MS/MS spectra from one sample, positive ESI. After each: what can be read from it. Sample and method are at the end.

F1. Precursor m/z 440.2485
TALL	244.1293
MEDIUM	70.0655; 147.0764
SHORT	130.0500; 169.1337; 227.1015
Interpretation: No confident match or formula. Observed at 4.2 min.

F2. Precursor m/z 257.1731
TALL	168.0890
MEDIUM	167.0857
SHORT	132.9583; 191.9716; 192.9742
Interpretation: Ion formula C17H22NO+; adduct and structure open. What was isolated is the M+1 isotope of that ion. Observed at 5.5 min.

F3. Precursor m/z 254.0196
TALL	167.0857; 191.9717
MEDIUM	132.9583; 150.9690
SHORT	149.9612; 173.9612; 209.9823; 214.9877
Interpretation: Likely inorganic or metal-containing ion. (p = 0.80). Observed at 6.0 min.

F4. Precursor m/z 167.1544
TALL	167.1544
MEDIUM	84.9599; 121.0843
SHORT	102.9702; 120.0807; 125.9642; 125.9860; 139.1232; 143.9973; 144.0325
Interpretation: Unassigned. Observed at 1.0 min.

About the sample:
Sample origin: Gordonibacter pamelaeae
MS platform: Q Exactive
Preparation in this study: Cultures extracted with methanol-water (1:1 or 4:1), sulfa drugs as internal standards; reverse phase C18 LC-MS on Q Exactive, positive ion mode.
Setting: anaerobic
Extract: methanol-water 1:1
Material: bacterial culture
Method: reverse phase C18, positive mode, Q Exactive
Medium: PBS 1x enriched with chemical compounds
Time: 72 h
Project: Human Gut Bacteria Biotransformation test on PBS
